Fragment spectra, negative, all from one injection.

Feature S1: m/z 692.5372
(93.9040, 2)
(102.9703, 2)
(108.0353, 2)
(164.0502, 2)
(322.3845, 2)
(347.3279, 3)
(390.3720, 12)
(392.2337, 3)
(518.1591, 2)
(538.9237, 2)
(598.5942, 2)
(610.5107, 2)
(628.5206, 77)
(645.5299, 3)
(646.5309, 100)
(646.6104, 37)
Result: Likely inorganic or metal-containing ion. The spectrum may be mixed. Elutes at 587 s. Energy setting: 35.

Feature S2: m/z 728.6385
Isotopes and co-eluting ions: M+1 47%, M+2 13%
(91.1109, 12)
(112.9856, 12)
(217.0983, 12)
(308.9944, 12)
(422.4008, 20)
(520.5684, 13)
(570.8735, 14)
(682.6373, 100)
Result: Likely the lipid Cer 42:0;O4 (C42H85NO5, [M+HCOO]-). Elutes at 587 s. Energy setting: 35.
Peak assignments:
422.4008 C27H52NO2-
682.6373 C42H84NO5-

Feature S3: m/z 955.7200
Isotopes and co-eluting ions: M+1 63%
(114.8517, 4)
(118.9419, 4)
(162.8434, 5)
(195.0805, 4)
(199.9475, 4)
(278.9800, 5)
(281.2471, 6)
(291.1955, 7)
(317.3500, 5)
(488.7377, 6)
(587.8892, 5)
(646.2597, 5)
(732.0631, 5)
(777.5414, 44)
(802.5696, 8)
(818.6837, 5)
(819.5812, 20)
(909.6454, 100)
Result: Best ion formula, uncertain: C56H100NaO10-. This ion alone may not settle the call. Some main peaks are unassigned, so the spectrum may be mixed. Elutes at 587 s. Energy setting: 35.

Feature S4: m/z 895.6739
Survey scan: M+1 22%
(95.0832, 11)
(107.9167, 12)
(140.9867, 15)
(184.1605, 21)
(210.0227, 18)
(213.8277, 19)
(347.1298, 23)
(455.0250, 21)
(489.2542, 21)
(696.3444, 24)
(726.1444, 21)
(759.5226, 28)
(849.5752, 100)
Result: Best ion formula, uncertain: C48H97ClN2O8P-. This ion alone may not settle the call. Some main peaks are unassigned, so the spectrum may be mixed. Elutes at 588 s. Energy setting: 35.

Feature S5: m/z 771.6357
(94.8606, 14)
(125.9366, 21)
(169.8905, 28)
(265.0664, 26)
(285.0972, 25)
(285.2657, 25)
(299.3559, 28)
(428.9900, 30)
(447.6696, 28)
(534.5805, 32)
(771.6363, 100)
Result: Best ion formula, uncertain: C44H88N2O6P-. A better scan would help confirm this. Elutes at 588 s. Energy setting: 35.

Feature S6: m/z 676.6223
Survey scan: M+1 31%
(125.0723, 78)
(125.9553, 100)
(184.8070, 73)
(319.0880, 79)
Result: Best ion formula, uncertain: C43H82NO4-. A better scan would help confirm this. Some main peaks are unassigned, so the spectrum may be mixed. Elutes at 589 s. Energy setting: 35.

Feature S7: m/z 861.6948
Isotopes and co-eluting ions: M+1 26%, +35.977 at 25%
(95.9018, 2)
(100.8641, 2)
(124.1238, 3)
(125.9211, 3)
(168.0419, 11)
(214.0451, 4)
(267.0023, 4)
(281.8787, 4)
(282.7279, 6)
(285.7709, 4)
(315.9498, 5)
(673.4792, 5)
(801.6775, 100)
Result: A weak lead: SM 42:1;O2, C47H95N2O6P, [M+HCOO]-. What was isolated is the M+2 isotope of that ion. Elutes at 589 s. Energy setting: 35.

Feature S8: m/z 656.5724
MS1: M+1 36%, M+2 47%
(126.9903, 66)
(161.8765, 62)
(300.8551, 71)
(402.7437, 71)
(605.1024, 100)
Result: Best ion formula, uncertain: C40H79ClNO3-. This ion alone may not settle the call. Some main peaks are unassigned, so the spectrum may be mixed. Elutes at 589 s. Energy setting: 35.

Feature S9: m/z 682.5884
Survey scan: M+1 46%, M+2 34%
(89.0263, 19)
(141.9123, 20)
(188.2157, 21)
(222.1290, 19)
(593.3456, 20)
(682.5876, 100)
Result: Composition C42H81ClNO3-; not identified further. This ion alone may not settle the call. Elutes at 590 s. Energy setting: 35.

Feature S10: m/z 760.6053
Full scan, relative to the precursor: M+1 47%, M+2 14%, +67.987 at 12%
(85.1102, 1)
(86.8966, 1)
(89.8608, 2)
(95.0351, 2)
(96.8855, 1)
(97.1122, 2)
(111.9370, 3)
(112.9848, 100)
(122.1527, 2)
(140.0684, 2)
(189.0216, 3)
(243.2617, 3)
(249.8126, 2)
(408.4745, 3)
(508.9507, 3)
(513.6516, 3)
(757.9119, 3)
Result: A weak lead: Cer 42:2;O2, C42H81NO3, [M+CF3COO]-. This ion alone may not settle the call. Elutes at 590 s. Energy setting: 35.
Peak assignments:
112.9848 C2F3O2-

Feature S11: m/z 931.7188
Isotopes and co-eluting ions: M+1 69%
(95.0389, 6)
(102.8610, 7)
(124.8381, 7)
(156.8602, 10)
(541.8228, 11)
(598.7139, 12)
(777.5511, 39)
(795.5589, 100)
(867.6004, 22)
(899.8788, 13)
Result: Best ion formula, uncertain: C56H99O10-. A better scan would help confirm this. Some main peaks are unassigned, so the spectrum may be mixed. Elutes at 592 s. Energy setting: 35.

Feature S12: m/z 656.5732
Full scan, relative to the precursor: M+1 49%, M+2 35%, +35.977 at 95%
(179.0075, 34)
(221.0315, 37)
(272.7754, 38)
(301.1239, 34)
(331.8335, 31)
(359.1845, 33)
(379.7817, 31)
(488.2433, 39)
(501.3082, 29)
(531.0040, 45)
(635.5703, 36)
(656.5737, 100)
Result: Best ion formula, uncertain: C40H79ClNO3-. This ion alone may not settle the call. Some main peaks are unassigned, so the spectrum may be mixed. Elutes at 593 s. Energy setting: 35.

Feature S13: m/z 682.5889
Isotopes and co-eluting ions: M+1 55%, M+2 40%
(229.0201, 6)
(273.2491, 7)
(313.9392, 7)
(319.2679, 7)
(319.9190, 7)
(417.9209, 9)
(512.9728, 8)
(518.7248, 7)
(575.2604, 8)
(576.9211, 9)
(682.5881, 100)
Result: Likely inorganic or metal-containing ion. Elutes at 593 s. Energy setting: 35.

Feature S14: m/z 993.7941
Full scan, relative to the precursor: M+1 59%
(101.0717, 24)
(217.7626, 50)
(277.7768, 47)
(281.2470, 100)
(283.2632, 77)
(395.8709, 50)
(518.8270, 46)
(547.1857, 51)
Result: Best ion formula, uncertain: C66H105O6-. A better scan would help confirm this. Some main peaks are unassigned, so the spectrum may be mixed. Elutes at 594 s. Energy setting: 35.

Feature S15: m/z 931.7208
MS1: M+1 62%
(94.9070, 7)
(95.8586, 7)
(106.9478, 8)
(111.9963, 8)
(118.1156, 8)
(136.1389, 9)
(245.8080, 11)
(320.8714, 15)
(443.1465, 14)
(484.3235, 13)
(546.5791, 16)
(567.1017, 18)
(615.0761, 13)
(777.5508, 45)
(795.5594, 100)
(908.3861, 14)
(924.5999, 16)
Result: Best ion formula, uncertain: C56H99O10-. A better scan would help confirm this. Some main peaks are unassigned, so the spectrum may be mixed. Elutes at 595 s. Energy setting: 35.

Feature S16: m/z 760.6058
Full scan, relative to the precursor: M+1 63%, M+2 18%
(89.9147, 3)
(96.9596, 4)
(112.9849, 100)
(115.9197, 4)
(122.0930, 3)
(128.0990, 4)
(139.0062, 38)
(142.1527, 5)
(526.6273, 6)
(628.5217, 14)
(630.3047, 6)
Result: A weak lead: Cer 42:2;O2, C42H81NO3, [M+CF3COO]-. This ion alone may not settle the call. Elutes at 597 s. Energy setting: 35.
Peak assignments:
112.9849 C2F3O2-

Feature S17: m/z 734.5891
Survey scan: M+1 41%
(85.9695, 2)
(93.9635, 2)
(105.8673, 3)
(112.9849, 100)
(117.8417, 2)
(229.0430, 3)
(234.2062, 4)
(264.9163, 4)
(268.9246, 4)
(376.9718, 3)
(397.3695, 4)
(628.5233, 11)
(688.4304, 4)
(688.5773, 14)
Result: Best ion formula, uncertain: C42H81NNaO7-. This ion alone may not settle the call. Elutes at 597 s. Energy setting: 35.
Peak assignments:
112.9849 C2H2NaO4-
688.5773 C41H79NNaO5-

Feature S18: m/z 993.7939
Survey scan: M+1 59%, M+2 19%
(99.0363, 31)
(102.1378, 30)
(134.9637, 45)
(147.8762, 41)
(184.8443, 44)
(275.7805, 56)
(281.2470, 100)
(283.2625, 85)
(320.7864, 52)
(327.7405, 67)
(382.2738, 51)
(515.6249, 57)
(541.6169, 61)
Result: Best ion formula, uncertain: C66H105O6-. A better scan would help confirm this. Some main peaks are unassigned, so the spectrum may be mixed. Elutes at 598 s. Energy setting: 35.

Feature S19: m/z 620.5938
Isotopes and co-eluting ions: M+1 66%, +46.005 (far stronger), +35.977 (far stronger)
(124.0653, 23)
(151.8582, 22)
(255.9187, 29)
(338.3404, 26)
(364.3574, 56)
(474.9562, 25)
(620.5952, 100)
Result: Composition C40H78NO3-; not identified further. This ion alone may not settle the call. Elutes at 598 s. Energy setting: 35.

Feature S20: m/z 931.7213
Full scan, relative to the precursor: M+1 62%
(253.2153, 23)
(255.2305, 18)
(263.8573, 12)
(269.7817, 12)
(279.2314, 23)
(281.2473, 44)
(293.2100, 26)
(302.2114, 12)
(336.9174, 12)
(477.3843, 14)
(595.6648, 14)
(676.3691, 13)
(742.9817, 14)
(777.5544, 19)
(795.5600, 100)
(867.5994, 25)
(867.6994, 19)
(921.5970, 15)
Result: Best ion formula, uncertain: C56H99O10-. A better scan would help confirm this. Elutes at 598 s. Energy setting: 35.

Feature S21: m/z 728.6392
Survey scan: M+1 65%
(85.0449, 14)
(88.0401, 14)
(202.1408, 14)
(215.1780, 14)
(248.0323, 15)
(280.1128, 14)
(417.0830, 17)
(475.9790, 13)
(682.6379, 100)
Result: Likely the lipid Cer 42:0;O4 (C42H85NO5, [M+HCOO]-). Elutes at 598 s. Energy setting: 35.
Peak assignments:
88.0401 C3H6NO2-
215.1780 C16H23-
682.6379 C42H84NO5-

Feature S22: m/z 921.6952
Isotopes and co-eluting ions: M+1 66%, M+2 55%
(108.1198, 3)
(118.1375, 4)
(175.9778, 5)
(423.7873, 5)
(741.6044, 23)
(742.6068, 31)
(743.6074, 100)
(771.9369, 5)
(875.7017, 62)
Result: Best ion formula, uncertain: C61H93O6-. Elutes at 598 s. Energy setting: 35.
Peak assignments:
741.6044 C47H81O6-
743.6074 C54H79O-

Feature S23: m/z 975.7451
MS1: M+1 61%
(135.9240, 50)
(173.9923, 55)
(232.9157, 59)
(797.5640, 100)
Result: Best ion formula, uncertain: C65H99O6-. A better scan would help confirm this. Some main peaks are unassigned, so the spectrum may be mixed. Elutes at 598 s. Energy setting: 35.

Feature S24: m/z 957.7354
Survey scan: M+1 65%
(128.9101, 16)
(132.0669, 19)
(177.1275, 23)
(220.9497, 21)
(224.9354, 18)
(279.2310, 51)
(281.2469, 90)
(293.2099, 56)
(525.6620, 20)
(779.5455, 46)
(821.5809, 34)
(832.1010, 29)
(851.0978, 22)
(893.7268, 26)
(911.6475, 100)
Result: Best ion formula, uncertain: C58H101O10-. Some main peaks are unassigned, so the spectrum may be mixed. Elutes at 599 s. Energy setting: 35.

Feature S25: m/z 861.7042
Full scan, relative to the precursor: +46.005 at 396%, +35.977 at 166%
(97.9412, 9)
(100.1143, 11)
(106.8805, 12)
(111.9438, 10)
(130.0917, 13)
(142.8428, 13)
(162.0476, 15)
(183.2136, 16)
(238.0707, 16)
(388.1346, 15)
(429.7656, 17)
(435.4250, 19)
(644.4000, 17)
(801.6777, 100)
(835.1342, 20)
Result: Best ion formula, uncertain: C48H98N2O8P-. Elutes at 599 s. Energy setting: 35.
Peak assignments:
100.1143 C6H14N-
238.0707 C11H12NO5-
801.6777 C46H94N2O6P-

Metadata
Organism: Homo sapiens
Acquired on: Obitrap ID-X Tribrid
Material: tibial bone
Decomposition stage: Fresh
Time: 2-10 days (fresh, pre-placement)
Method: HILIC, negative ESI, metabolomics
Clinical group: deceased body donor
Title: The “ForensOMICS” approach to forensic post-mortem interval estimation: combining metabolomics, lipidomics and proteomics for the analysis human skeletal remains
